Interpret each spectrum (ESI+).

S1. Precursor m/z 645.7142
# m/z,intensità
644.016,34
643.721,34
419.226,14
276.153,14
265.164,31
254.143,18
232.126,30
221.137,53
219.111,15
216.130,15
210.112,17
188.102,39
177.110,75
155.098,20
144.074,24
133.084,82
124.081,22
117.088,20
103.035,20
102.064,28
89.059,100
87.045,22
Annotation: Small ions: 144.074 C5H10N3O2+, 89.059 C4H9O2+. Elutes at 4.1 min.

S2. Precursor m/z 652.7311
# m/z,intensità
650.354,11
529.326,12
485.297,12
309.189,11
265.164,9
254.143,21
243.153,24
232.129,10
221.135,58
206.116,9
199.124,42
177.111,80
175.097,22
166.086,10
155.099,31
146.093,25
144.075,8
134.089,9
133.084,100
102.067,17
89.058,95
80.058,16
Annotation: Small ions: 144.075 C5H10N3O2+, 89.058 C4H9O2+. Elutes at 4.1 min.

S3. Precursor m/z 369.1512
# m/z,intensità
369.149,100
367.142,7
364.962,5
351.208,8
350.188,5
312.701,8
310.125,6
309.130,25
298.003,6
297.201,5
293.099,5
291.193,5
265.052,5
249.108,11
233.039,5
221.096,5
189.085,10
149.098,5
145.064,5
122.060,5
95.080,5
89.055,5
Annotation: Ion formula probably C16H26NaO8+. Elutes at 4.1 min.

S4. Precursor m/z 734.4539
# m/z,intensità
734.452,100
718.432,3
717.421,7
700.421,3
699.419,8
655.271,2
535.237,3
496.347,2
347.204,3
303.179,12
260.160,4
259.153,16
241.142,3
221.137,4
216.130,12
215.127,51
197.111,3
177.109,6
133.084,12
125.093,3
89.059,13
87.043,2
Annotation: Mass differences fit NH3 to 717.421. Small ions: 89.059 C4H9O2+. Elutes at 4.1 min.

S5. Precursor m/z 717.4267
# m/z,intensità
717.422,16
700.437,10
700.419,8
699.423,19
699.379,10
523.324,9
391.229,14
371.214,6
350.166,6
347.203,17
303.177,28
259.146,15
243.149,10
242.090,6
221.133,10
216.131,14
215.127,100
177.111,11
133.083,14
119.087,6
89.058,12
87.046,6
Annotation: Ion formula C33H65O16+; adduct and structure open. A better scan would help confirm this. Elutes at 4.1 min.

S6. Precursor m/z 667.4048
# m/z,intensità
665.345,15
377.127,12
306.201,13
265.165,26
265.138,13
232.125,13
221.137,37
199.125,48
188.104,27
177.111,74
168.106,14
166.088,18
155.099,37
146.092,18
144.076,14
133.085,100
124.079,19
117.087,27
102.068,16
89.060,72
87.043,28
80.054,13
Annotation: Small ions: 89.060 C4H9O2+, 87.043 C4H7O2+. Elutes at 4.1 min.

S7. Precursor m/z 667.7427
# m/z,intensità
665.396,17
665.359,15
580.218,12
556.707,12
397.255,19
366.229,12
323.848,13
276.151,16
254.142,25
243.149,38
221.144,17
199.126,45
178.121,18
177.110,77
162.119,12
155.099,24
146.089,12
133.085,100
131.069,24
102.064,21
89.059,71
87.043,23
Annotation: Small ions: 89.059 C4H9O2+, 87.043 C4H7O2+. Elutes at 4.2 min.

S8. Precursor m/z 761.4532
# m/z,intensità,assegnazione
761.444,22,C35H69O17+ precursor
758.237,16,
757.423,12,
743.458,21,
719.433,10,C33H67O16+ loss of C2H2O
693.246,11,
680.442,13,
661.394,12,C30H61O15+
611.363,13,
436.268,11,
391.216,11,
347.204,16,C17H31O7+
259.150,44,C13H23O5+
216.127,30,
215.126,100,C11H19O4+
166.088,16,
161.119,12,
151.108,13,
133.083,36,
115.075,13,C6H11O2+
89.059,23,C4H9O2+
87.042,11,C4H7O2+
Annotation: Likely formula C35H68O17 ([M+H]+, ion C35H69O17+). A better scan would help confirm this. Estimated probability 0.87. Elutes at 4.2 min.
Ranked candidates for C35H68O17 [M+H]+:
- O=C(O)CCCCCCCC(=O)OCCOCCOCCOCCOCCOCCOCCOCCOCCOCCOCCOCCOCCO (in silico): 0.15
- other: 0.85

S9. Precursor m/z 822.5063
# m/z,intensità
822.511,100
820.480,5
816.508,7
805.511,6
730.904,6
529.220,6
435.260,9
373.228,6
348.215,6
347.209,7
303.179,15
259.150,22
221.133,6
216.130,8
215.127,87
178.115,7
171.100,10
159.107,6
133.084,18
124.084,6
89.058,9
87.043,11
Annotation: Small ions: 89.058 C4H9O2+, 87.043 C4H7O2+. Elutes at 4.2 min.

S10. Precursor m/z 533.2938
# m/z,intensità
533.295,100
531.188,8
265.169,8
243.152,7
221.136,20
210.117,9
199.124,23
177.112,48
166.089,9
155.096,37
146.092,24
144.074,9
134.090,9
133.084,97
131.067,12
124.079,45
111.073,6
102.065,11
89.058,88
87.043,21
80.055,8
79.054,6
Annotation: Small ions: 144.074 C5H10N3O2+, 89.058 C4H9O2+, 87.043 C4H7O2+, 79.054 C6H7+. Elutes at 4.2 min.

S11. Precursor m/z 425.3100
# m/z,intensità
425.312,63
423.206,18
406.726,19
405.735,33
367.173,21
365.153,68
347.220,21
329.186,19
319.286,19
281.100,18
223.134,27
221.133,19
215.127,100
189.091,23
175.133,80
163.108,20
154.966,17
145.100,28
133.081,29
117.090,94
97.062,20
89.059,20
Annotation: Tentatively PPG (7), CC(O)COC(C)COC(C)COC(C)COC(C)COC(C)COC(C)CO or a related isomer (C21H44O8, [M+H]+). Elutes at 4.2 min.

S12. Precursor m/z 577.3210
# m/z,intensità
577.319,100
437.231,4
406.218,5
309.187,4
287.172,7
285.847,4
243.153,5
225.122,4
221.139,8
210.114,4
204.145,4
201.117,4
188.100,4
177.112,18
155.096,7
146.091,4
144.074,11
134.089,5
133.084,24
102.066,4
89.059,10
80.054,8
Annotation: Ion formula probably C28H49O12+. A better scan would help confirm this. Elutes at 4.2 min.

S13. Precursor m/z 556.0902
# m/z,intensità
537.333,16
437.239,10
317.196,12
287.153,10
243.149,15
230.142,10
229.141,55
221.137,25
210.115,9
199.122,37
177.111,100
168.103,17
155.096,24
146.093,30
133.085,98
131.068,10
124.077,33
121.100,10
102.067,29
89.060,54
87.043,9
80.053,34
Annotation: Small ions: 121.100 C9H13+, 87.043 C4H7O2+. Elutes at 4.2 min.

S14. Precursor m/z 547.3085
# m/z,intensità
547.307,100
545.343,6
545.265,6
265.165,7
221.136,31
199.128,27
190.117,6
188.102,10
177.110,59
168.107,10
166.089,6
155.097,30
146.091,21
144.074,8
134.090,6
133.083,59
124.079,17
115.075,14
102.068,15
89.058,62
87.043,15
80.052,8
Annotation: Small ions: 115.075 C6H11O2+, 89.058 C4H9O2+, 87.043 C4H7O2+. Elutes at 4.2 min.

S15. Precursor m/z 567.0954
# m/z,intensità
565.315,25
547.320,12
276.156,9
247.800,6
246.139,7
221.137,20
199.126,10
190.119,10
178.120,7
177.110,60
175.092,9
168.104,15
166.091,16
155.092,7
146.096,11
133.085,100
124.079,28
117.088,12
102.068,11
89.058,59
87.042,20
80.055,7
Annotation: Small ions: 146.096 C10H12N+, 89.058 C4H9O2+. Elutes at 4.2 min.

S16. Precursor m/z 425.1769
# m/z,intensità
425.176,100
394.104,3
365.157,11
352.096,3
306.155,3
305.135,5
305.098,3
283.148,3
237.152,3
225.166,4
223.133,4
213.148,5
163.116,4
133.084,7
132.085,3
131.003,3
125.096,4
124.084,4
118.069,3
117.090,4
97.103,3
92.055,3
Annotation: Small ions: 125.096 C8H13O+, 117.090 C6H13O2+. Elutes at 4.2 min.

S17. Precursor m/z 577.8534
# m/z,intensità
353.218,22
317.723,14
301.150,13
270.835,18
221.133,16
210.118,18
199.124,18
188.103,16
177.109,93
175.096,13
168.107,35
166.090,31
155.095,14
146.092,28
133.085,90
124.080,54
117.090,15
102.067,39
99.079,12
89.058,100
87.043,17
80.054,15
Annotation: Small ions: 117.090 C6H13O2+, 89.058 C4H9O2+, 87.043 C4H7O2+. Elutes at 4.3 min.

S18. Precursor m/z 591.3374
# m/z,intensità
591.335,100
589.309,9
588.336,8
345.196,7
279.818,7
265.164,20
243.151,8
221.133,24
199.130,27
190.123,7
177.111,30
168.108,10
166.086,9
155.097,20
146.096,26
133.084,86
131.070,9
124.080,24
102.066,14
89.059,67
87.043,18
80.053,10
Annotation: Small ions: 146.096 C10H12N+, 89.059 C4H9O2+, 87.043 C4H7O2+. Elutes at 4.3 min.

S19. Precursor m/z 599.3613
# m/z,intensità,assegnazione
581.353,27,
276.164,13,
265.154,21,
243.145,17,
232.126,14,
229.142,59,C12H21O4+
221.137,51,C10H21O5+
199.127,45,
190.117,14,
188.102,17,
177.109,60,
166.086,15,
155.099,12,
146.091,24,
144.076,17,
133.085,100,
124.082,23,
117.088,24,
102.065,22,
89.059,97,C4H9O2+
87.044,32,
80.053,20,
Annotation: Ion formula probably C28H55O13+. A better scan would help confirm this. Estimated probability 0.87. Elutes at 4.3 min.

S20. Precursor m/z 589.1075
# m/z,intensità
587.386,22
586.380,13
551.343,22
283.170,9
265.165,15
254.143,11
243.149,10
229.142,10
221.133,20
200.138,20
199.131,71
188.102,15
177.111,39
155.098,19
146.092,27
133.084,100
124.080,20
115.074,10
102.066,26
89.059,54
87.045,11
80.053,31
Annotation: Small ions: 115.074 C6H11O2+, 89.059 C4H9O2+. Elutes at 4.3 min.

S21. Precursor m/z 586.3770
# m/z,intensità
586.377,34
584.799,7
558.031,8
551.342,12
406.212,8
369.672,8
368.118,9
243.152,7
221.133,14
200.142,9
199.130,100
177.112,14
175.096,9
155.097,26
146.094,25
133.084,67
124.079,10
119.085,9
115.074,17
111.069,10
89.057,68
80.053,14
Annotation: Small ions: 119.085 C9H11+. Elutes at 4.3 min.

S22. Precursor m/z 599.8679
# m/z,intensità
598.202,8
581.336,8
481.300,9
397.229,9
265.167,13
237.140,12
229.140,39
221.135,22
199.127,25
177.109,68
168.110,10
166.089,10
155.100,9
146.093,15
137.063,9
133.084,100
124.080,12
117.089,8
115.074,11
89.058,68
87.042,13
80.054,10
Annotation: Small ions: 89.058 C4H9O2+, 87.042 C4H7O2+. Elutes at 4.3 min.

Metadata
Source: Homo sapiens
MS platform: maXis
Study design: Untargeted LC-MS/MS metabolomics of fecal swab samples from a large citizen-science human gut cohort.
Clinical group: unhealthy (not otherwise specified)
Extract: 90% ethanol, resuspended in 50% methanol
Material: feces
Project: AmericanGut3K dataset
Repository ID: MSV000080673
